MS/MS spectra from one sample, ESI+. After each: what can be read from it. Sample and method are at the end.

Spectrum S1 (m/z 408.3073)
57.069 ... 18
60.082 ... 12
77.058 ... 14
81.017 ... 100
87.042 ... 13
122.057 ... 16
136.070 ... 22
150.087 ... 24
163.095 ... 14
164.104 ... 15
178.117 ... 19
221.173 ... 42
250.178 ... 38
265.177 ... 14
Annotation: Formula: undetermined. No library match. RT 17.6 min.

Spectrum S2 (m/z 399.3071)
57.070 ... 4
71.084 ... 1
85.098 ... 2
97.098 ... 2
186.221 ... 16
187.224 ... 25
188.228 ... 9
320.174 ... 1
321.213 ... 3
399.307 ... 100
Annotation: Ion formula C21H44NaO5+; adduct and structure open. This ion alone may not settle the call. RT 17.6 min.

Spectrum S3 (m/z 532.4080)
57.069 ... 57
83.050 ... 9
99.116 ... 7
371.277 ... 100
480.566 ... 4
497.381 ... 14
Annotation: Formula: undetermined. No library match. RT 17.7 min.

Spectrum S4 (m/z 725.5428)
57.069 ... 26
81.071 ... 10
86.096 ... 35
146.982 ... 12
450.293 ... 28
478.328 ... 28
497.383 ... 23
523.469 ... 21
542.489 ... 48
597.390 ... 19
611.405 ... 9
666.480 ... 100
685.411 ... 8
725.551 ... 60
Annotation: Formula: undetermined. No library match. RT 17.8 min.

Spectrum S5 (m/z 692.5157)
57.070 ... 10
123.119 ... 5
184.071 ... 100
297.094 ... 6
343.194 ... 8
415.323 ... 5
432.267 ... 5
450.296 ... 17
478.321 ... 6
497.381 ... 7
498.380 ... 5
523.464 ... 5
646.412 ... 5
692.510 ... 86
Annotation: Formula: undetermined. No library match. RT 17.8 min.

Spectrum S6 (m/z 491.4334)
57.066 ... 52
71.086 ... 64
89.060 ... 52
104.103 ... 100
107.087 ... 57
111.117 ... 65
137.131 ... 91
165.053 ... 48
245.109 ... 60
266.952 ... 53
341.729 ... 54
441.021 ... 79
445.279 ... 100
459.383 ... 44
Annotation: Formula: undetermined. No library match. RT 17.9 min.

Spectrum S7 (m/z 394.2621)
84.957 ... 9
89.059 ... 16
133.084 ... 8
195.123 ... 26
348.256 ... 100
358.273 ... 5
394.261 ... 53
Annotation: Losses from the precursor: CH2O2 to 348.256. Formula candidates: C22H36NO5+ (54% of fragment height). The first would be C22H35NO5 as [M+H]+. Assuming C22H36NO5+: fragments: 348.256 C21H34NO3+, 195.123 C8H19O5+. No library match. RT 17.9 min.

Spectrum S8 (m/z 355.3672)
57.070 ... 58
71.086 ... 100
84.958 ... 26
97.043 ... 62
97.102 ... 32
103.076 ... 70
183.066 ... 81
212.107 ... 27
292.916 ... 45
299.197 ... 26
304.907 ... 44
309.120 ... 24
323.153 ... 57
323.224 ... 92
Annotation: Formula: undetermined. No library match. RT 17.9 min.

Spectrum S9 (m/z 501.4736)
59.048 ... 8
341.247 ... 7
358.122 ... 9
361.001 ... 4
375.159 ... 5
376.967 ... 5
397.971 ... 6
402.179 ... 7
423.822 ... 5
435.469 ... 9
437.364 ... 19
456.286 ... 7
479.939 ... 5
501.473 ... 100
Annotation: Formula: undetermined. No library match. RT 18.0 min.

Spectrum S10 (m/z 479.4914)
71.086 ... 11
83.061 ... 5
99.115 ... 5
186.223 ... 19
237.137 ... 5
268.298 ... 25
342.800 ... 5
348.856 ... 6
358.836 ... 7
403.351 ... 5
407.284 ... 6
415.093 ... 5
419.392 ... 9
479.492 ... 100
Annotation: Formula candidates: C31H63N2O+ (38% of fragment height). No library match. RT 18.1 min.

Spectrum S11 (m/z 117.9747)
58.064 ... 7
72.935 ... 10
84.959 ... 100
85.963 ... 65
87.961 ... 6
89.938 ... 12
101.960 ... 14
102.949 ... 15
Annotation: Likely inorganic or metal-containing ion. RT 18.4 min.

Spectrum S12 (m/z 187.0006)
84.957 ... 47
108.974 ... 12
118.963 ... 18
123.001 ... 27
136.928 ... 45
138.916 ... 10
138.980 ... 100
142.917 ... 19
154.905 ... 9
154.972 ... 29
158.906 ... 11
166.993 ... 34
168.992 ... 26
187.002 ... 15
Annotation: Likely inorganic or metal-containing ion. RT 18.9 min.

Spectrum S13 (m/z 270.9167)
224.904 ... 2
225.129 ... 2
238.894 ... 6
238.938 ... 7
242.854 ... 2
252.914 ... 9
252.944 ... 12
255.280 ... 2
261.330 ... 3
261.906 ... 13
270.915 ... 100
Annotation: Likely inorganic or metal-containing ion. A better scan would help confirm this. RT 19.4 min.

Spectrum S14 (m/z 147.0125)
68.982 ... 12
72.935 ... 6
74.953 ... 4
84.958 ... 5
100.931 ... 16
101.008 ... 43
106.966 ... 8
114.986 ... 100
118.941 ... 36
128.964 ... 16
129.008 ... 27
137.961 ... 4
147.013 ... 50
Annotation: Likely inorganic or metal-containing ion. RT 19.6 min.

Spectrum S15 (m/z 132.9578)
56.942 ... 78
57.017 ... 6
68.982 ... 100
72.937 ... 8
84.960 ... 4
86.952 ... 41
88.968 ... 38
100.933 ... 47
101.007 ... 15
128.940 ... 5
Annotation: Likely inorganic or metal-containing ion. RT 19.9 min.

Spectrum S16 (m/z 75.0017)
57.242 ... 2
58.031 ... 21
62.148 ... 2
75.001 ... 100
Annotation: Likely inorganic or metal-containing ion. A better scan would help confirm this. RT 20.0 min.

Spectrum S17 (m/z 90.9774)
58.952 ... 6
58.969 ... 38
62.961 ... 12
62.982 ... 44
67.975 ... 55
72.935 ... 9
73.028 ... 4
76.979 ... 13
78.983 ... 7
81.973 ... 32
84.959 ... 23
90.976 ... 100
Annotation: Likely inorganic or metal-containing ion. RT 20.0 min.

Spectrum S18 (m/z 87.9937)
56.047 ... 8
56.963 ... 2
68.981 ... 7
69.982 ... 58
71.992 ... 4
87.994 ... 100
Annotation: Likely inorganic or metal-containing ion. A better scan would help confirm this. RT 20.6 min.

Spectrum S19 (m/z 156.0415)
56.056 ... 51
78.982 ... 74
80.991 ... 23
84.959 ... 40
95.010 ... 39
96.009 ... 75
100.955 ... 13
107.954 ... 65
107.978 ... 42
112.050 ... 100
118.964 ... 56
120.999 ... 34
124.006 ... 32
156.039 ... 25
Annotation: Losses from the precursor: CO2 to 112.050. Formula: undetermined. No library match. RT 20.6 min.

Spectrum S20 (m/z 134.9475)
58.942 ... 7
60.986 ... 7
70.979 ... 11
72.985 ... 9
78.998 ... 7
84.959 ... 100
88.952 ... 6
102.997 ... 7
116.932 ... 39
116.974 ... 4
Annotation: Likely inorganic or metal-containing ion. RT 21.2 min.

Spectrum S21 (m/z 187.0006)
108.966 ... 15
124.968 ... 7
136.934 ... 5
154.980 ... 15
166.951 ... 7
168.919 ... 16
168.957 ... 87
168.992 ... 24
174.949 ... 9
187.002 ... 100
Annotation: Likely inorganic or metal-containing ion. A better scan would help confirm this. RT 21.6 min.

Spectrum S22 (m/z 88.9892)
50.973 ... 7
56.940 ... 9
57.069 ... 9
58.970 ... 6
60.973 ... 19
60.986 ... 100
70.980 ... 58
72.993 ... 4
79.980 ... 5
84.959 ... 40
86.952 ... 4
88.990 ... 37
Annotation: Likely inorganic or metal-containing ion. RT 21.6 min.

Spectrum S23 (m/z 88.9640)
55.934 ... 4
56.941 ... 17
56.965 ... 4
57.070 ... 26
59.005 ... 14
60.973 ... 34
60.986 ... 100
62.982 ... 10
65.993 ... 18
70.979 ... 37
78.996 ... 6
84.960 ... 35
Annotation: Likely inorganic or metal-containing ion. RT 22.0 min.

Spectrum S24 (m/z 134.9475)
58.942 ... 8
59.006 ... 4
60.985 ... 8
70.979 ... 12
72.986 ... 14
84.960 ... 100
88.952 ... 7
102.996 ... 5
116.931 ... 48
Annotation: Likely inorganic or metal-containing ion. RT 22.2 min.

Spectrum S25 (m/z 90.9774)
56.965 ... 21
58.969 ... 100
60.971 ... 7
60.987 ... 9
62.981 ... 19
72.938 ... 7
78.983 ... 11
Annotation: Likely inorganic or metal-containing ion. RT 22.4 min.

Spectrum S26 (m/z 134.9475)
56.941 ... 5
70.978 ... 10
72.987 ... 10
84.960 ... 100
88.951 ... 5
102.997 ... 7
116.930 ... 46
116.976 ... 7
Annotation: Likely inorganic or metal-containing ion. RT 22.7 min.

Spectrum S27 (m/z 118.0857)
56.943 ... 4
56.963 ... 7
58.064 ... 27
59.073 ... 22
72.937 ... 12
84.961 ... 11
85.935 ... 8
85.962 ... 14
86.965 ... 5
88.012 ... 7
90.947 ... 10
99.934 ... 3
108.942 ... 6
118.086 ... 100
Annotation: Ion formula probably C5H12NO2+. RT 22.7 min.

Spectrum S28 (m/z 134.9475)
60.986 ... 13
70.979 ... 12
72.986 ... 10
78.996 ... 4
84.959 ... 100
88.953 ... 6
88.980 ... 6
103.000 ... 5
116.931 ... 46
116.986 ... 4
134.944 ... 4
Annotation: Likely inorganic or metal-containing ion. RT 23.7 min.

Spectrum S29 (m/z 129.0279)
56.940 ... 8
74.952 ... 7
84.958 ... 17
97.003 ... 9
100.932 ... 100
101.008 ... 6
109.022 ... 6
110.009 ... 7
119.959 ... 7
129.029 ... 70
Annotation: Likely inorganic or metal-containing ion. RT 24.1 min.

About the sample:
Instrument: 6545 Q-TOF LC/MS
Run type: blank
Study: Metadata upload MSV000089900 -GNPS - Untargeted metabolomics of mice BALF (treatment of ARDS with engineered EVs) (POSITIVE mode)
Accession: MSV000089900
